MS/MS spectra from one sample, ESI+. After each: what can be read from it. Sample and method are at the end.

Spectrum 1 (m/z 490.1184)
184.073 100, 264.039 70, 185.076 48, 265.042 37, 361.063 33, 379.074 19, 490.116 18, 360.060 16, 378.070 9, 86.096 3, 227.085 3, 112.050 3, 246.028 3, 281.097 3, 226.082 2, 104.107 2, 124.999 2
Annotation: Ion formula C14H27N4O11P2+; adduct and structure open. Likely class: Pyrimidine nucleotides. What was isolated is the M+1 isotope of that ion. Confidence 0.94. Retention time: 7.1 min.

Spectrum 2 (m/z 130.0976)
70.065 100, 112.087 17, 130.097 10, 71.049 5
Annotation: Ion C5H12N3O+, likely [M+H]+ of C5H11N3O; structure open. Confidence 0.88. Retention time: 4.1 min.
Chance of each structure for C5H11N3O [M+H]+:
- 4-guanidinobutanal, N=C(N)NCCCC=O 25%
- 2-hydroxypyrrolidine-1-carboximidamide, N=C(N)N1CCCC1O 15%
- none of these 60%
Peak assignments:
- 130.097 = C5H12N3O+ (precursor)
- 112.087 = C5H10N3+ (loss of H2O)
- 71.049 = C4H7O+ (loss of CH5N3)
- 70.065 = C4H8N+ (loss of CH4N2O)

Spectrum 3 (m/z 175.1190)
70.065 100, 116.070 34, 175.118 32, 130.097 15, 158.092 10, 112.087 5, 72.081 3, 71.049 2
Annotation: [M+H]+ of C6H14N4O2, probably Arginine, NC(N)=NCCCC(N)C(=O)O. Likely class: Carboxylic acids and derivatives. Confidence 0.85. Retention time: 8.7 min.
Chance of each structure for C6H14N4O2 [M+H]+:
- Arginine, NC(N)=NCCCC(N)C(=O)O 85%
- none of these 15%
Peak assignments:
- 175.118 = C6H15N4O2+ (precursor)
- 158.092 = C6H12N3O2+ (loss of NH3)
- 130.097 = C5H12N3O+ (loss of CH3NO)
- 116.070 = C5H10NO2+ (*CCCC(N)C(=O)O)
- 112.087 = C5H10N3+ (loss of CH5NO2)
- 70.065 = C4H8N+ (loss of C2H7N3O2)

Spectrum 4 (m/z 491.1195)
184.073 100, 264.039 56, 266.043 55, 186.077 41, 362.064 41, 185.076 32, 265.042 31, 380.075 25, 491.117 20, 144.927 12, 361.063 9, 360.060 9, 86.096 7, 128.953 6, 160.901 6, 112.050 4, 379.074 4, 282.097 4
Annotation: Low-mass fragments fit 86.096 C5H12N+. No confident formula. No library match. Retention time: 7.2 min.

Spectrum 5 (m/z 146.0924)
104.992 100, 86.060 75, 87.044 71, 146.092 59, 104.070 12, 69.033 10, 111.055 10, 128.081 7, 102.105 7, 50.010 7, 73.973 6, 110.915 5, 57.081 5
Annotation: Ion C5H12N3O2+, likely [M+H]+ of C5H11N3O2; structure open. Likely class: Carboxylic acids and derivatives. Confidence 1.00. Retention time: 6.2 min.
Chance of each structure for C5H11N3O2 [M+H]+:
- 4-guanidinobutanoic acid, NC(N)=NCCCC(=O)O 20%
- 4-(hydrazinylmethylideneamino)butanoic acid, NN=CNCCCC(=O)O 13%
- none of these 67%
Peak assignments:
- 146.092 = C5H12N3O2+ (precursor)
- 128.081 = C5H10N3O+ (loss of H2O)
- 111.055 = C5H7N2O+ (loss of H2O + NH3)
- 104.070 = C4H10NO2+ (loss of CH2N2)
- 87.044 = C4H7O2+ (loss of CH5N3)
- 86.060 = C4H8NO+ (loss of CH4N2O)
- 69.033 = C4H5O+ (loss of CH7N3O)

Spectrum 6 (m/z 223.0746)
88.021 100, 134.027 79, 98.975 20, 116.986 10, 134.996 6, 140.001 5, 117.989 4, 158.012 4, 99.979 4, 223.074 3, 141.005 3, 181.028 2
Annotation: [M+H]+ of C7H14N2O4S, probably Cystathionine, NC(CCSCC(N)C(=O)O)C(=O)O. Likely class: Carboxylic acids and derivatives. Confidence 0.87. Retention time: 7.9 min.
Chance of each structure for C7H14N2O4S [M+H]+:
- Cystathionine, NC(CCSCC(N)C(=O)O)C(=O)O 87%
- NC(C=O)CSC(O)CC(N)C(=O)O 3%
- none of these 10%
Peak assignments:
- 223.074 = C7H15N2O4S+ (precursor)
- 140.001 = C2H6NO4S+ (loss of C5H9N)
- 134.027 = C4H8NO2S+ (loss of C3H7NO2)
- 98.975 = H3O4S+ (loss of C7H12N2)
- 88.021 = C3H6NS+ (loss of C4H9NO4)

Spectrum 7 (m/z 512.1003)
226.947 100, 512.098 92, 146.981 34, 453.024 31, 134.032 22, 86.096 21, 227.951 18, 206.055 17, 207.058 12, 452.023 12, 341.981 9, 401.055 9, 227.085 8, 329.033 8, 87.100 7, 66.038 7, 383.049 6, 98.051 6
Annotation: [M+Na]+ of C14H26N4O11P2; best candidate, uncertain: Citicoline, C[N+](C)(C)CCOP(=O)(O)OP(=O)([O-])OCC1OC(n2ccc(N)nc2=O)C(O)C1O. Likely class: Pyrimidine nucleotides. What was isolated is the M+1 isotope of that ion. Confidence 0.60. Retention time: 7.2 min.

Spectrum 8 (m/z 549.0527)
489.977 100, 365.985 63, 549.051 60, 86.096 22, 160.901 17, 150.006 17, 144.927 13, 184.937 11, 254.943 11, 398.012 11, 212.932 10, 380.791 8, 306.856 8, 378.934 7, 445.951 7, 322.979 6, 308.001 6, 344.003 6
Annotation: Ion formula C14H25KN4NaO11P2+; adduct and structure open. This ion alone may not settle the call. Retention time: 7.2 min.

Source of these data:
Instrument: Thermo Fusion
Run details: material: metabolite standards; method: positive ion mode; run type: standard
Project: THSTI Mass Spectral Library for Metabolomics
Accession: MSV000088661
